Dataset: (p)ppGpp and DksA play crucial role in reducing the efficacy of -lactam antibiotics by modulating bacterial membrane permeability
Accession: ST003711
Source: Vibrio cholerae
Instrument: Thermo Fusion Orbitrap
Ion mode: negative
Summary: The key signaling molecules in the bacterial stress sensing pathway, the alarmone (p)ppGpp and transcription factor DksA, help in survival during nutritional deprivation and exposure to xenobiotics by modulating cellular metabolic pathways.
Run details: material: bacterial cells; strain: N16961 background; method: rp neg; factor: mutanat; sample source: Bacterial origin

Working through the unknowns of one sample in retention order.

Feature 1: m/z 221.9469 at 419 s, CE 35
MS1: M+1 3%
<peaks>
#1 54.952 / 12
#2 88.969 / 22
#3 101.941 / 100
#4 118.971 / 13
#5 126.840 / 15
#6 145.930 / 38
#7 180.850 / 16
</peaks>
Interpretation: Reads as metal adduct ion. Estimated probability 0.60.

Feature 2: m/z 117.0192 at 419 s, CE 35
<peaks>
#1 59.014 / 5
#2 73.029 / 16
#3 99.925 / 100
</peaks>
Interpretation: The ion is C4H5O4-. Much of the strong signal is not assigned to this ion. The spectrum may be mixed.

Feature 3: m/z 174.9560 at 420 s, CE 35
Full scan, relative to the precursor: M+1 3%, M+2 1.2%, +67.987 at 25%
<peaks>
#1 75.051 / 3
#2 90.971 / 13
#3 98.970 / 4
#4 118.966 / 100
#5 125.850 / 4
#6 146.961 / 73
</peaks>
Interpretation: Reads as calcium adduct ion (CaC3H3O6-). Estimated probability 0.89.

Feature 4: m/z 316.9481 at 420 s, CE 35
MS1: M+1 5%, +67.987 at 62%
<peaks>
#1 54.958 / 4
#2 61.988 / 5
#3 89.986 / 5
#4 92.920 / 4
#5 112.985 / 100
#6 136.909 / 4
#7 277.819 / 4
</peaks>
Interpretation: Reads as inorganic or metal-containing ion. Estimated probability 0.80.

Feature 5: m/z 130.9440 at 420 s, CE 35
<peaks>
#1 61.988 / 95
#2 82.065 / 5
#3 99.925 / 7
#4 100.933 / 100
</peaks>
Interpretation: Reads as inorganic or metal-containing ion. Estimated probability 0.80. The spectrum may be mixed.

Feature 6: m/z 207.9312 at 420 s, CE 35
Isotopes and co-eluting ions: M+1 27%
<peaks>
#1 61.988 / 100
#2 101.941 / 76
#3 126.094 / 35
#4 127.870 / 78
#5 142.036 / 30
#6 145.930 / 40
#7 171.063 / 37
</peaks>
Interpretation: Reads as inorganic or metal-containing ion. Estimated probability 0.80.

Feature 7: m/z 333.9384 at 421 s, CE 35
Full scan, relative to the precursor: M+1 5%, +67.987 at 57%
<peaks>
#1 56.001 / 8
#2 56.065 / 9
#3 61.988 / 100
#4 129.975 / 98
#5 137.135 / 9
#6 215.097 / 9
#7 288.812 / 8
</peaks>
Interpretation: Reads as salt cluster ion (C4NO7F6Na2-). A better scan would help confirm this. Estimated probability 0.95.

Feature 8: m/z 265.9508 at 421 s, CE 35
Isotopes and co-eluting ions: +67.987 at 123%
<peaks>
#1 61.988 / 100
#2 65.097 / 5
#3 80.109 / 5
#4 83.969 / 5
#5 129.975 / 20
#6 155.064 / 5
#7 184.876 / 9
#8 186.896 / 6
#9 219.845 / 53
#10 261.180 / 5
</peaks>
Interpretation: Reads as salt cluster ion (C3H3NO9Na3-). Estimated probability 0.97.

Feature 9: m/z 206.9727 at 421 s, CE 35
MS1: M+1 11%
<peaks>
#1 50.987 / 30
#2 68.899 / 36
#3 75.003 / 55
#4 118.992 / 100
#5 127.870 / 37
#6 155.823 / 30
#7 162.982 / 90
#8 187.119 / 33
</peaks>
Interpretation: Reads as inorganic or metal-containing ion. A better scan would help confirm this. Estimated probability 0.78.

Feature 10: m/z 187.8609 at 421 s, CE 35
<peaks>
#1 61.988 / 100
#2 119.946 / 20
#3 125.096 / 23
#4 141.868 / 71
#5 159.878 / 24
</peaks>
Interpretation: Reads as inorganic or metal-containing ion. Estimated probability 0.80.

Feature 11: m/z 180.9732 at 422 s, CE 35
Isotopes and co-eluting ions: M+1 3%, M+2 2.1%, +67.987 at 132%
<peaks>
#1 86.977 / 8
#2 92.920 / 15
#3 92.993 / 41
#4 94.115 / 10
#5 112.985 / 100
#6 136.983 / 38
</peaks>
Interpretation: Reads as inorganic or metal-containing ion. Estimated probability 0.80.

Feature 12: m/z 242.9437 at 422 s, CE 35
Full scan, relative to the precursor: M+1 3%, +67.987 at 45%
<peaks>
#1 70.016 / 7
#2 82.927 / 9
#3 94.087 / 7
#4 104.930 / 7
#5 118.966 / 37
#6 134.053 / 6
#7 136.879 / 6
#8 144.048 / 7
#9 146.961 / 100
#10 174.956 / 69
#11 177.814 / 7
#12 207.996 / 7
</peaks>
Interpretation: Reads as inorganic or metal-containing ion. A better scan would help confirm this. Estimated probability 0.78.

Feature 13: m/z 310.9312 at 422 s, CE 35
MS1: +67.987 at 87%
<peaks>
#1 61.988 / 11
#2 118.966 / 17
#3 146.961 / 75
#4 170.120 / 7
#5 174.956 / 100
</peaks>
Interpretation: Reads as inorganic or metal-containing ion. Estimated probability 0.80.

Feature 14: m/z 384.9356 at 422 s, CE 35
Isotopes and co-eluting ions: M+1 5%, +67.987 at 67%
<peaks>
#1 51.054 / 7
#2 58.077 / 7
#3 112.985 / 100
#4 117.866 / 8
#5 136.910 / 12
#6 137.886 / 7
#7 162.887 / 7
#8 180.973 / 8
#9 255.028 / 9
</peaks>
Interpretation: Reads as salt cluster ion (C6O6F9Na2-). Estimated probability 0.96.

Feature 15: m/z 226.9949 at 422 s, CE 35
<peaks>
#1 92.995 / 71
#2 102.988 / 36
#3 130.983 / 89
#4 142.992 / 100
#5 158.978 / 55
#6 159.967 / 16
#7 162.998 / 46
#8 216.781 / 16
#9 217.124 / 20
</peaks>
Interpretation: The ion is C5H2F7O2-. Much of the strong signal is not assigned to this ion. The spectrum may be mixed.

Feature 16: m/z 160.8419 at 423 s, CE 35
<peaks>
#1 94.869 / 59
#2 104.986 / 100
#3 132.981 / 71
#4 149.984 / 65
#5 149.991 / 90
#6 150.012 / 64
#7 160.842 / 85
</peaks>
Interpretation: Reads as inorganic or metal-containing ion. A better scan would help confirm this. Estimated probability 0.78.

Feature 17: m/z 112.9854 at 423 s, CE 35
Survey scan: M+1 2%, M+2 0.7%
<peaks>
#1 68.995 / 100 "CF3-"
</peaks>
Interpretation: Tentatively Trifluoroacetic acid, O=C(O)C(F)(F)F (C2HF3O2, [M-H]-). Estimated probability 0.53.
Candidates for C2HF3O2 [M-H]-, with the chance of each: Trifluoroacetic acid, O=C(O)C(F)(F)F (0.53); none of these (0.47)

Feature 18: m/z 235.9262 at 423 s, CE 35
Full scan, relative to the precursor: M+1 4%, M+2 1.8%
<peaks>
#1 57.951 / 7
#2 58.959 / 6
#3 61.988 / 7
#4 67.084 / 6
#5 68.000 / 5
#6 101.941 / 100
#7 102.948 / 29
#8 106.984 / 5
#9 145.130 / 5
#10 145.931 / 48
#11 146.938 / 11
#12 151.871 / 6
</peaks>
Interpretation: Reads as inorganic or metal-containing ion. Estimated probability 0.80.

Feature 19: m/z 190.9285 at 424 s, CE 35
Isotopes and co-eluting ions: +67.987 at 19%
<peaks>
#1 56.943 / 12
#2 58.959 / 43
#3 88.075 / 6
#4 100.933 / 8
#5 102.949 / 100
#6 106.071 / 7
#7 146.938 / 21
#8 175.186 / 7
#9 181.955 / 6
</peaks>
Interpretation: Reads as inorganic or metal-containing ion. Estimated probability 0.80.

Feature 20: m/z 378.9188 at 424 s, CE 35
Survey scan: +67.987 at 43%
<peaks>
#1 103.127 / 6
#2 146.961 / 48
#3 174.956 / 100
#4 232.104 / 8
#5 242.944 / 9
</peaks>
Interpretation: Reads as inorganic or metal-containing ion. Estimated probability 0.65.

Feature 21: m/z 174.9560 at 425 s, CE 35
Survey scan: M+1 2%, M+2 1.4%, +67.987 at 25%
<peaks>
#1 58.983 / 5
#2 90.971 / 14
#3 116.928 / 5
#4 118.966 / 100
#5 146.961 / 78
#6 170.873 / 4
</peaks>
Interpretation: Reads as calcium adduct ion (CaC3H3O6-). Estimated probability 0.89.

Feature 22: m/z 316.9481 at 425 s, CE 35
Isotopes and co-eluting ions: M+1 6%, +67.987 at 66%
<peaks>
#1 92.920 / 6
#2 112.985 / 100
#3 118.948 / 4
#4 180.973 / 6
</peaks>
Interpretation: Reads as inorganic or metal-containing ion. Estimated probability 0.65.

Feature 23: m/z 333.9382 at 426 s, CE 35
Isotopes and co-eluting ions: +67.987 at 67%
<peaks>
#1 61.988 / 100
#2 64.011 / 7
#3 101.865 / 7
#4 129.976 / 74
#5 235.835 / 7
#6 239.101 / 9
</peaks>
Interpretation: Reads as salt cluster ion (C4NO7F6Na2-). A better scan would help confirm this. Estimated probability 0.95.

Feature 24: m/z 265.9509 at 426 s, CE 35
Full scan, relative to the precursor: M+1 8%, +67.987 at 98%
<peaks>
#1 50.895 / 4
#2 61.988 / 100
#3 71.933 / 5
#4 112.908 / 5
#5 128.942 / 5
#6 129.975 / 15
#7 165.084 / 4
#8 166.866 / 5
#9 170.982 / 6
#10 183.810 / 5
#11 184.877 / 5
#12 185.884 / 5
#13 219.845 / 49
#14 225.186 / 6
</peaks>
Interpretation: Reads as salt cluster ion (C3H3NO9Na3-). Estimated probability 0.97.

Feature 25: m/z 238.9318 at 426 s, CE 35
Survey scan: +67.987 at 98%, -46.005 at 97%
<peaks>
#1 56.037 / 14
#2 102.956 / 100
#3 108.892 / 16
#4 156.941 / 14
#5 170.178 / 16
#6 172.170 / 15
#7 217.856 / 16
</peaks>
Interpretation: Reads as inorganic or metal-containing ion. Estimated probability 0.65.

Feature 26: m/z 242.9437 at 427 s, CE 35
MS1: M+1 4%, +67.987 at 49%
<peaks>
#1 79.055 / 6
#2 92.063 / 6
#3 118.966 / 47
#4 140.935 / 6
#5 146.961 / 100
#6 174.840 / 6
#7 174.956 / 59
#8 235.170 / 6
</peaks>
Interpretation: Reads as inorganic or metal-containing ion. A better scan would help confirm this. Estimated probability 0.78.

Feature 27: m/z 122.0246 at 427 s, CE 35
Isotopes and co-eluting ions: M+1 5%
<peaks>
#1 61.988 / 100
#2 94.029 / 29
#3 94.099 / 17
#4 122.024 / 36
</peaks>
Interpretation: Tentative composition C6H4NO2-. A better scan would help confirm this. Much of the strong signal is not assigned to this ion.

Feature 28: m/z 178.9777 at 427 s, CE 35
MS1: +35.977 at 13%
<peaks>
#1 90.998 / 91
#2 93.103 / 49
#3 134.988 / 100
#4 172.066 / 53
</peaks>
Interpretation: Reads as inorganic or metal-containing ion. A better scan would help confirm this. Estimated probability 0.78.

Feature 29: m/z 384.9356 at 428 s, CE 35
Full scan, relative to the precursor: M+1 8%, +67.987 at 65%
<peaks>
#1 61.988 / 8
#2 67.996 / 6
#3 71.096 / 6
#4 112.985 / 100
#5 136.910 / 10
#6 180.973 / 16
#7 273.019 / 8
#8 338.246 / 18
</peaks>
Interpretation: Reads as salt cluster ion (C6O6F9Na2-). Estimated probability 0.96.
